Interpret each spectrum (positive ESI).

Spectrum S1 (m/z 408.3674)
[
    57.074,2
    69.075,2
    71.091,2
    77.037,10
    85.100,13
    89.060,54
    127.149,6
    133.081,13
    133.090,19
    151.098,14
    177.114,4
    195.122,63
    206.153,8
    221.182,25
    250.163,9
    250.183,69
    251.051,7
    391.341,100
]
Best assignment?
Ion C22H50NO5+, likely [M+NH4]+ of C22H46O5; structure open. Class: Organooxygen compounds. A better scan would help confirm this. Observed at 34.4 min.
Structure candidates for C22H46O5 [M+NH4]+, most likely first: 2-[2-[2-(2-tetradecoxyethoxy)ethoxy]ethoxy]ethanol, CCCCCCCCCCCCCCOCCOCCOCCOCCO (0.45) | none of these (0.55)
Peak assignments: 127.149 = C9H19+ | 195.122 = C8H19O5+ | 391.341 = C22H47O5+ (loss of NH3)

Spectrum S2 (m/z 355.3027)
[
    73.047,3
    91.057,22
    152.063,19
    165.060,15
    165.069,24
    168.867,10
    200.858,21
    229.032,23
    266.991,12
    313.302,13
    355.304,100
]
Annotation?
Tentative composition C21H40NO3+. The selected precursor is its M+1 isotope peak. Observed at 34.4 min.

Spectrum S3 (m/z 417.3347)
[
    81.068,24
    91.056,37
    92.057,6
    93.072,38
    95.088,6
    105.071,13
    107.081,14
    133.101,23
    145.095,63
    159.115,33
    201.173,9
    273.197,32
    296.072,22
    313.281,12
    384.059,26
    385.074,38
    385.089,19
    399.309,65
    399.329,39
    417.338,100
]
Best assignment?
Ion C27H45O3+, likely [M+H]+ of C27H44O3; structure open. Observed at 34.4 min.

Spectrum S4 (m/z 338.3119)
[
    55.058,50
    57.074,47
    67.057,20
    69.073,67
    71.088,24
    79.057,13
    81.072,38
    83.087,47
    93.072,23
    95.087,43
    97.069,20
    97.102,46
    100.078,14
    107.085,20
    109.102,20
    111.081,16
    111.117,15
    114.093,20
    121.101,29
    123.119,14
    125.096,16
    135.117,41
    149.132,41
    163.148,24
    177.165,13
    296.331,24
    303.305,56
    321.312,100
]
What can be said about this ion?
Fragments with one fitting formula: 135.117 C10H15+, 121.101 C9H13+, 111.117 C8H15+, 111.081 C7H11O+, 109.102 C8H13+, 107.085 C8H11+, 97.102 C7H13+, 95.087 C7H11+. Observed at 34.5 min.

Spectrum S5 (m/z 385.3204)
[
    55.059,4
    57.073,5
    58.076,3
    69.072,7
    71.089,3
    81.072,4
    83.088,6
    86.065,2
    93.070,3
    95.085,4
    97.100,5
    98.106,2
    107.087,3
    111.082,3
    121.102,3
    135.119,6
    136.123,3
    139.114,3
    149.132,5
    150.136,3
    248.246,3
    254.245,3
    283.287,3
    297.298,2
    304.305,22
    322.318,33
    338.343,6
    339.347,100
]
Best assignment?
Fragments with one fitting formula: 149.132 C11H17+, 97.100 C7H13+. Observed at 34.5 min.

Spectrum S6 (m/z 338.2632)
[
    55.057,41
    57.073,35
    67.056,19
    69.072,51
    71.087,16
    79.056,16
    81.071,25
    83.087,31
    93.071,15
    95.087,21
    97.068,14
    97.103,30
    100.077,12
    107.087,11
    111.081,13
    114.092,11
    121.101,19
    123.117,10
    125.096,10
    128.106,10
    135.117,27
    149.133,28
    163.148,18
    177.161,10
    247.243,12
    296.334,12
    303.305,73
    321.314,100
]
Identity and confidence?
Fragments with one fitting formula: 163.148 C12H19+, 149.133 C11H17+, 135.117 C10H15+, 123.117 C9H15+, 121.101 C9H13+, 114.092 C6H12NO+, 100.077 C5H10NO+, 95.087 C7H11+, 93.071 C7H9+, 81.071 C6H9+, 71.087 C5H11+. Observed at 34.5 min.

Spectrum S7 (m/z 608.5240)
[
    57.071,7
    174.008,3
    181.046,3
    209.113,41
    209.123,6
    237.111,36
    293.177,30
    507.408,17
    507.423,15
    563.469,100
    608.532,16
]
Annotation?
Neutral losses: C2H7N to 563.469. Fragments with one fitting formula: 57.071 C4H9+. Observed at 34.7 min.

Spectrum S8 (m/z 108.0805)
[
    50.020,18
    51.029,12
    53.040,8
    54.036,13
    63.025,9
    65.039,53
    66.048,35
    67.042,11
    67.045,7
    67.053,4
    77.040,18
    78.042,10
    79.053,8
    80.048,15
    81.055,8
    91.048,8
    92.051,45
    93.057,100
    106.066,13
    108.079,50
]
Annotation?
Neutral losses: CH5N to 77.040. Fragments with one fitting formula: 106.066 C7H8N+, 77.040 C6H5+, 65.039 C5H5+. Observed at 34.7 min.

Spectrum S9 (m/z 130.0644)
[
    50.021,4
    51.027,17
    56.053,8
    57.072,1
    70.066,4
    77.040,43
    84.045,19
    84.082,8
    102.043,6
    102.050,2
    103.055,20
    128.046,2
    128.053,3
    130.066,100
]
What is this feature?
Tentative composition C9H8N+. The call may need more than this one scan. Observed at 34.7 min.

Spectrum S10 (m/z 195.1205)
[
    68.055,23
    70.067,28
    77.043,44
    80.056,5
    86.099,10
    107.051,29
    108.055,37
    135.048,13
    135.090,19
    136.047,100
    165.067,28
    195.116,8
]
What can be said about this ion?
Composition C11H16NO2+; not identified further. The selected precursor is its M+1 isotope peak. Observed at 34.7 min.

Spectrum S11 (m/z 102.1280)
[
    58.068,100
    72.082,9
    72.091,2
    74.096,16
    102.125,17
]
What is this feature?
Tentative composition C6H16N+. A better scan would help confirm this. Some main peaks are unassigned, so the spectrum may be mixed. Observed at 34.8 min.

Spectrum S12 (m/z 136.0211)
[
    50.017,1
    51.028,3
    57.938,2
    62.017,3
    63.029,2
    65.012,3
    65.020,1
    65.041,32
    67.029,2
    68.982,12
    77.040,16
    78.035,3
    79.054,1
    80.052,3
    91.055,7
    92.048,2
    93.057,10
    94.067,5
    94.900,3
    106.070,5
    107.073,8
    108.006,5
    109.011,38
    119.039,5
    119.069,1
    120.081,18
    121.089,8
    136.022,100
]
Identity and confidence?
Composition C7H6NS+; not identified further. A better scan would help confirm this. Observed at 34.8 min.

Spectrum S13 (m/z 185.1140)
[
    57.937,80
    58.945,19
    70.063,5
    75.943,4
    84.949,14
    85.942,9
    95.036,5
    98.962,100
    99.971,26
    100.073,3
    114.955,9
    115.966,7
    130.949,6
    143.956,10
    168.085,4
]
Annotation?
Reads as inorganic or metal-containing ion. Observed at 34.8 min.

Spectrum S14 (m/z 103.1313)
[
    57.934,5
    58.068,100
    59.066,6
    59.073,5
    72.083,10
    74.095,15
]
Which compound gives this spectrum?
Tentative composition C6H16N+. The selected precursor is its M+1 isotope peak. Observed at 34.8 min.

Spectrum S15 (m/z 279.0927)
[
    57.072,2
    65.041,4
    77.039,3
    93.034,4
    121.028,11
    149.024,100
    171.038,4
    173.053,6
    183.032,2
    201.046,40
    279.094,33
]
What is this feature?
Composition C18H16OP+; not identified further. Some main peaks are unassigned, so the spectrum may be mixed. Observed at 34.8 min.

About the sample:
Source given for the study: vinegar
MS platform: Agilent 5977B,  TripleTOF5600
Material: commercial vinegar
Dataset: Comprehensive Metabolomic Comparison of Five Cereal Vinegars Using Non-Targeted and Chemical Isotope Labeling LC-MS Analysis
Tags: GC-MS, LC-MS
